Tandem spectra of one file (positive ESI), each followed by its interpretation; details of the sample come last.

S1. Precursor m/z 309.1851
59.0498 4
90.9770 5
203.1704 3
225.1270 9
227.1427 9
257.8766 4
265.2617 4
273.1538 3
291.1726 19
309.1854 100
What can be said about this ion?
The ion is C21H25O2+. This scan alone may not settle the call. Retention 8.1 min.

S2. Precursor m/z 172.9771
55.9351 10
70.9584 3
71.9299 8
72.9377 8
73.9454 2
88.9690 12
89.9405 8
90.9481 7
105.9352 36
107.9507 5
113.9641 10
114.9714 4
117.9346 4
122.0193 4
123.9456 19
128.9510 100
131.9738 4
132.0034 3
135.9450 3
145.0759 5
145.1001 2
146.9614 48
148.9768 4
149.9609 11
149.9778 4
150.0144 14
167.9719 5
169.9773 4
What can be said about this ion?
Likely inorganic or metal-containing ion. Confidence 0.80. Retention 8.0 min.

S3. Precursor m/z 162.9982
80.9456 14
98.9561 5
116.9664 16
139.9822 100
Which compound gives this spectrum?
Likely inorganic or metal-containing ion. Confidence 0.80. Retention 7.8 min.

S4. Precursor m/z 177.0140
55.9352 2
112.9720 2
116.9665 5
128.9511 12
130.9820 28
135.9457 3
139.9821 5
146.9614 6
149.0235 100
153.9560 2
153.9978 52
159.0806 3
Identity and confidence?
Likely inorganic or metal-containing ion. Confidence 0.80. Retention 8.2 min.

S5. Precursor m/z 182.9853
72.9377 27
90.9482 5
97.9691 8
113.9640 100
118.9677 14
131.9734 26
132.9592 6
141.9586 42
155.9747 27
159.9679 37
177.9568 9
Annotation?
Likely inorganic or metal-containing ion. Confidence 0.80. Retention 8.1 min.

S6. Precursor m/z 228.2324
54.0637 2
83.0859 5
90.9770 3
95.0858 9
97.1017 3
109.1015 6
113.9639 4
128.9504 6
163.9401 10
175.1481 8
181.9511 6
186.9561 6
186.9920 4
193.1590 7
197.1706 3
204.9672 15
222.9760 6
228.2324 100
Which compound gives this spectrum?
Tentative composition C14H30NO+. This scan alone may not settle the call. Retention 8.2 min.

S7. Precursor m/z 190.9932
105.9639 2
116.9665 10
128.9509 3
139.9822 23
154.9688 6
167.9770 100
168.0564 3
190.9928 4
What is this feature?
Likely inorganic or metal-containing ion. Confidence 0.80. Retention 8.0 min.

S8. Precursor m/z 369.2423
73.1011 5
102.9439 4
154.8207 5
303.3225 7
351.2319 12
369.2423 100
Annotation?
Tentative composition C24H33O3+. Confidence 0.89. Retention 8.0 min.
Chance of each structure for C24H32O3 [M+H]+: CC12CCC3C(CCC4CC(O)CCC43C)C1=CCC2c1ccc(=O)oc1 0.40; something else 0.60
Annotated peaks: 369.2423: C24H33O3+ precursor; 351.2319: C24H31O2+ loss of H2O; 73.1011: C5H13+

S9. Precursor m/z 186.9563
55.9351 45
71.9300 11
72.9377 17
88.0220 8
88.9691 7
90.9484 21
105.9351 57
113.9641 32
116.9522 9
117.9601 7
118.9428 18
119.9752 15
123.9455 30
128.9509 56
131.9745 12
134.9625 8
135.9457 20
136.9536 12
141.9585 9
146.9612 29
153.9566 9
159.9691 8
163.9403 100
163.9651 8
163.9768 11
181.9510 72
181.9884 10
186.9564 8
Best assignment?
Likely inorganic or metal-containing ion. Confidence 0.80. Retention 7.8 min.

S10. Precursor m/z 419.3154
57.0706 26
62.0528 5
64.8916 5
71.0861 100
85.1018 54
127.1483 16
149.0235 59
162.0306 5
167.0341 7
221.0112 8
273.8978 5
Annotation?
Likely formula C26H42O4 ([M+H]+, ion C26H43O4+). Likely class: Benzene and substituted derivatives. Confidence 0.96. Retention 7.9 min.
Chance of each structure for C26H42O4 [M+H]+: Diisononyl phthalate, CC(C)CCCCCCOC(=O)c1ccccc1C(=O)OCCCCCCC(C)C 0.30; Bis(3,5,5-trimethylhexyl) phthalate, CC(CCOC(=O)c1ccccc1C(=O)OCCC(C)CC(C)(C)C)CC(C)(C)C 0.05; bis(2,4-dimethylheptyl) benzene-1,2-dicarboxylate, CCCC(C)CC(C)COC(=O)c1ccccc1C(=O)OCC(C)CC(C)CCC 0.03; something else 0.62
Annotated peaks: 167.0341: C8H7O4+; 149.0235: C8H5O3+; 127.1483: C9H19+; 85.1018: C6H13+; 71.0861: C5H11+; 57.0706: C4H9+

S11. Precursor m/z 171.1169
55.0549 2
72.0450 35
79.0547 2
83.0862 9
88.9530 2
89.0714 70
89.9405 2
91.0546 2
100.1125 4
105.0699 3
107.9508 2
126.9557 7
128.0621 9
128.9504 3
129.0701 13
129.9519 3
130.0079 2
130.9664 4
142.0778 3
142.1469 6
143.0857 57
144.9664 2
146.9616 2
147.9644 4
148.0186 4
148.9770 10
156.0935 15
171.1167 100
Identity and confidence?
The ion is C13H15+. This scan alone may not settle the call. Retention 7.9 min.

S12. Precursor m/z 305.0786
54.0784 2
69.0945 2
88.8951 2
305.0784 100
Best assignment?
Tentative composition C17H14NaO4+. This ion alone may not settle the call. Retention 8.3 min.

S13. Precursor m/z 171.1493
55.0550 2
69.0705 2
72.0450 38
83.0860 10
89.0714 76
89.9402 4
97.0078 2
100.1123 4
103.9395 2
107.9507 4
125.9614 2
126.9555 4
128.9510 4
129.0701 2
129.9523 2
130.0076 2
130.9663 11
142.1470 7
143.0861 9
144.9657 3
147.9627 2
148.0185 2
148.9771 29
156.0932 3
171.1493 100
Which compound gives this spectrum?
[M+H]+ of C9H18N2O; best candidate, uncertain: 3-Cyclohexyl-1,1-dimethylurea, CN(C)C(=O)NC1CCCCC1. Confidence 0.58. Retention 7.9 min.
Chance of each structure for C9H18N2O [M+H]+: 3-Cyclohexyl-1,1-dimethylurea, CN(C)C(=O)NC1CCCCC1 0.58; something else 0.42
Annotated peaks: 171.1493: C9H19N2O+ precursor; 100.1123: C6H14N+ loss of C3H5NO; 89.0714: C3H9N2O+ loss of C6H10; 83.0860: C6H11+ loss of C3H8N2O; 72.0450: C3H6NO+ loss of C6H13N

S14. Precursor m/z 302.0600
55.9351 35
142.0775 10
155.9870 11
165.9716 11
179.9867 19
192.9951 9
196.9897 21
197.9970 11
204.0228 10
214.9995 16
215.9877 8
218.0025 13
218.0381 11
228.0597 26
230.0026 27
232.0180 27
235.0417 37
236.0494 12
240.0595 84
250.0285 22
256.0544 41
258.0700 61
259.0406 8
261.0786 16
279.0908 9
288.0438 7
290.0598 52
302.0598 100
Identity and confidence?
Likely iron adduct ion: FeC15H18O3+. Confidence 0.80. Retention 7.9 min.

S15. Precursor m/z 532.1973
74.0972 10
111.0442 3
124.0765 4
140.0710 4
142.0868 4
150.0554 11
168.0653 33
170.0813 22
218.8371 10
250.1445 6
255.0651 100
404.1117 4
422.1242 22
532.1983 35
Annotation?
Low-mass fragments fit 170.0813 C8H12NO3+, 168.0653 C8H10NO3+. Candidate ion formulas, none certain: C30H30NO8+ 0.48. Retention 8.1 min.

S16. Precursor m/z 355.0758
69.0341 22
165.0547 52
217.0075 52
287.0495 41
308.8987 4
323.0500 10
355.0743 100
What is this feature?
Precursor loses CH4O to 323.0500. Retention 7.8 min.

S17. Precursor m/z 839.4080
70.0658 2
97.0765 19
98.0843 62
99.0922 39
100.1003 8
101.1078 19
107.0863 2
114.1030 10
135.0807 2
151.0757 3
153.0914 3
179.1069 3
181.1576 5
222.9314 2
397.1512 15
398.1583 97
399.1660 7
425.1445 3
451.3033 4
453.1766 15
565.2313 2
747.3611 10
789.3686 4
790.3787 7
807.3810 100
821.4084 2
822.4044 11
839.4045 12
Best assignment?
Likely formula C43H58N4O13 ([M+H]+, ion C43H59N4O13+). Likely class: Naphthofurans. Confidence 0.92. Retention 8.0 min.
Chance of each structure for C43H58N4O13 [M+H]+: COC1C=COC2(C)Oc3c(C)c(O)c4c(O)c(c(C=NN5CCN(C)CC5)c(O)c4c3C2=O)NC(=O)C2(C)OC2C=CC(C)C(O)C(C)C(O)C(C)C(OC(C)=O)C1C 0.05; COC1C=COC2(C)Oc3c(C)c(O)c4c(O)c(c(C=NN5CCN(C)CC5)c(O)c4c3C2=O)NC(=O)C(C)=CC=CC(C)C(O)C(CO)C(O)C(C)C(OC(C)=O)C1C 0.04; COC1C=COC2(C)Oc3c(C)c(O)c4c(O)c(c(C=NN5CCN(C)CC5)c(O)c4c3C2=O)NC(=O)C(C)=CC=CC(C)C(O)C(C)C(O)C(C)C(OC(C)=O)C1(C)O 0.04; COC1C=COC2(C)Oc3c(C)c(O)c4c(O)c(c(C=[N+]([O-])N5CCN(C)CC5)c(O)c4c3C2=O)NC(=O)C(C)=CC=CC(C)C(O)C(C)C(O)C(C)C(OC(C)=O)C1C 0.04; something else 0.83
Annotated peaks: 839.4045: C43H59N4O13+ precursor; 822.4044: C43H58N4O12+•; 807.3810: C42H55N4O12+ loss of CH4O; 747.3611: C40H51N4O10+ loss of C3H8O3; 397.1512: C20H21N4O5+; 114.1030: C5H12N3+; 101.1078: C5H13N2+; 99.0922: C5H11N2+; 97.0765: C5H9N2+

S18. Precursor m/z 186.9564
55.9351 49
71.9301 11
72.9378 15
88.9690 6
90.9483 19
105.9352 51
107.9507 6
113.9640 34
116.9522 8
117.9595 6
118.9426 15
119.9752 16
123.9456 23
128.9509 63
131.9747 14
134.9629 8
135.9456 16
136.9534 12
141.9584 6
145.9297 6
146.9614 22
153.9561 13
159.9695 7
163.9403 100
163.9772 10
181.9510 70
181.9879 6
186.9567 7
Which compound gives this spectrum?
Likely inorganic or metal-containing ion. Confidence 0.80. Retention 8.2 min.

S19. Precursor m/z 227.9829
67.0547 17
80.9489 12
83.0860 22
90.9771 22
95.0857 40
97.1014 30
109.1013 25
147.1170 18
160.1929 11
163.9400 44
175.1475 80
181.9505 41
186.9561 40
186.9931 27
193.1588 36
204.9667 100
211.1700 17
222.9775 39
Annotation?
Likely iron adduct ion: FeC6H8N2O4+. This scan alone may not settle the call. Confidence 0.77. Retention 8.1 min.

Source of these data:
Instrument: Q Exactive HF
Preparation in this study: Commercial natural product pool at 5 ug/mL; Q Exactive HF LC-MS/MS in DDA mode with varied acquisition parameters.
Material: commercial natural products pool
Dose: 5 ug/mL
Method: DDA, NCE 20
Project: LC-MS/MS DDA Method Optimization Natural Products
Keywords: Natural compounds, Parameters, DDA
